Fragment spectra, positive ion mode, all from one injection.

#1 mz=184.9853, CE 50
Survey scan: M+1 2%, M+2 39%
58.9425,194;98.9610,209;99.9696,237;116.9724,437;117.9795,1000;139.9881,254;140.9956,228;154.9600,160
Reads as inorganic or metal-containing ion. RT = 778 s

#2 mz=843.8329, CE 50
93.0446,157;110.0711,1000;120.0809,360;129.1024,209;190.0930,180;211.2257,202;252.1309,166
Small ions: 129.1024 C6H13N2O+, 120.0809 C8H10N+, 110.0711 C5H8N3+, 93.0446 C5H5N2+. Often a marker: 120.0809 (phenylalanine immonium), 110.0711 (histidine immonium); isomers are possible. The spectrum may be mixed. RT = 778 s

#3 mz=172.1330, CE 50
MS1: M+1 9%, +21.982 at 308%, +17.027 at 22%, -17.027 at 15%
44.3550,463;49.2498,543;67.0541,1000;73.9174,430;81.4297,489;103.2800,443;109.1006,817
The ion is C9H18NO2+. Much of the strong signal is not assigned to this ion. RT = 779 s

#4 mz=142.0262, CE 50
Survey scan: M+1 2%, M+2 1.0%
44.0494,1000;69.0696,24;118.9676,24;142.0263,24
Likely formula C2H8NO4P ([M+H]+, ion C2H9NO4P+). RT = 780 s.
Peak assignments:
  44.0494 C2H6N+ loss of H3PO4
  142.0263 C2H9NO4P+ precursor
Candidates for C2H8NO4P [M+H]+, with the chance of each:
  Ethanolamine phosphate, NCCOP(=O)(O)O: 30%
  something else: 70%

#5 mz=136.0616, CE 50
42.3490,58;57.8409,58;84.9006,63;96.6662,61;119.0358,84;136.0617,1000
The ion is C5H6N5+. This scan alone may not settle the call. RT = 779 s

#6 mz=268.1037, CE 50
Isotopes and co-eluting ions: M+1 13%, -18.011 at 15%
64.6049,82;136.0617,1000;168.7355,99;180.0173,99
Likely formula C10H13N5O4 ([M+H]+, ion C10H14N5O4+). This scan alone may not settle the call. RT = 780 s.
Peak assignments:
  136.0617 C5H6N5+
Candidates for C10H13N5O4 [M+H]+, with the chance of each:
  Adenosine, Nc1ncnc2c1ncn2C1OC(CO)C(O)C1O: 39%
  2-(hydroxymethyl)-5-(2-imino-1H-purin-9-yl)oxolane-3,4-diol, N=c1nc2c(c[nH]1)ncn2C1OC(CO)C(O)C1O: 5%
  something else: 56%

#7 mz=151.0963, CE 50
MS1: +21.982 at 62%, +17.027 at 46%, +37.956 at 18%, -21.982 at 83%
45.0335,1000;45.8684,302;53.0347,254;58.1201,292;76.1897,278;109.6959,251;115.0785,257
The ion is C6H15O4+. Much of the strong signal is not assigned to this ion. RT = 779 s

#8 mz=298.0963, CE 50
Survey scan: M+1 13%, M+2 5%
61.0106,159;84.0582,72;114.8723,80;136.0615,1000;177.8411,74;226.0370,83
[M+H]+ of C11H15N5O3S; a weak lead is 5'-methylthioadenosine, CSCC1OC(n2cnc3c(N)ncnc32)C(O)C1O or something close to it. RT = 779 s.
Peak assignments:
  61.0106 C2H5S+
  136.0615 C5H6N5+
Candidates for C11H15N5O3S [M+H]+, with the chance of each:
  5'-methylthioadenosine, CSCC1OC(n2cnc3c(N)ncnc32)C(O)C1O: 28%
  something else: 72%

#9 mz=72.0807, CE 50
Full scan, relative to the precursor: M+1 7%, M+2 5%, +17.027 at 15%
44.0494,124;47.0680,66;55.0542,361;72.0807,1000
Likely formula C4H9N ([M+H]+, ion C4H10N+). RT = 778 s.
Peak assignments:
  44.0494 C2H6N+ loss of C2H4
  55.0542 C4H7+ loss of NH3
  72.0807 C4H10N+ precursor
Candidates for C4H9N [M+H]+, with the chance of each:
  Pyrrolidine, C1CCNC1: 18%
  N-methylprop-1-en-2-amine, C=C(C)NC: 3%
  but-1-en-2-amine, C=C(N)CC: 3%
  something else: 76%

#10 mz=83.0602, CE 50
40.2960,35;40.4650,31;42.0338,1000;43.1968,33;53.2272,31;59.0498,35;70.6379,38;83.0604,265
The ion is C4H7N2+. Possibly formed in the source. RT = 778 s.
Peak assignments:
  42.0338 C2H4N+ loss of C2H3N
  83.0604 C4H7N2+ precursor

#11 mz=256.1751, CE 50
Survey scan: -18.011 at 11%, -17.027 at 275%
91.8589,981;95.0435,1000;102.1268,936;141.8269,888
Tentative composition C10H26NO6+. Another ion of the same compound would help confirm this. Much of the strong signal is not assigned to this ion. RT = 779 s

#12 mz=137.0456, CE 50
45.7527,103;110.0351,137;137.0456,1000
Likely formula C5H4N4O ([M+H]+, ion C5H5N4O+). This scan alone may not settle the call. RT = 779 s.
Peak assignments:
  110.0351 C4H4N3O+ loss of HCN
  137.0456 C5H5N4O+ precursor
Candidates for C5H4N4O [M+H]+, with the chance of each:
  Allopurinol, Oc1ncnc2n[nH]cc12: 39%
  1,8-dihydropurin-6-one, O=c1[nH]cnc2c1=NCN=2: 3%
  8H-purin-2-ol, Oc1ncc2c(n1)=NCN=2: 3%
  something else: 55%

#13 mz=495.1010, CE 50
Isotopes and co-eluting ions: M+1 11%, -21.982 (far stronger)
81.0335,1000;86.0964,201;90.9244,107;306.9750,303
Likely formula C14H26N4O10P2 ([M+Na]+, ion C14H26N4NaO10P2+). Another ion of the same compound would help confirm this. RT = 778 s.
Peak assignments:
  81.0335 C5H5O+
  86.0964 C5H12N+
  306.9750 C7H10NaO8P2+

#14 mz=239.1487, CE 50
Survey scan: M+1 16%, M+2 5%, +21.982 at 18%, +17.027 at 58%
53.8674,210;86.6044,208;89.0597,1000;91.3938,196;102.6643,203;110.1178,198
The ion is C10H23O6+. This scan alone may not settle the call. RT = 778 s

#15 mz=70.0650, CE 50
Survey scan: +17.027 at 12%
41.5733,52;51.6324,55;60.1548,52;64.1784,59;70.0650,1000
Tentative composition C4H8N+. This scan alone may not settle the call. RT = 779 s

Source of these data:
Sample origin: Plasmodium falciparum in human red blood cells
Instrument: Thermo Orbitrap Exploris 240
Sample: strain: PfD7-GFP; treatment: vehicle (DMSO); time: 12 h; health: infected; material: red blood cells; chromatography: HILIC; Atlantis Premier BEH Z-HILIC (100 x 2.1mm, 1.7um)
Study: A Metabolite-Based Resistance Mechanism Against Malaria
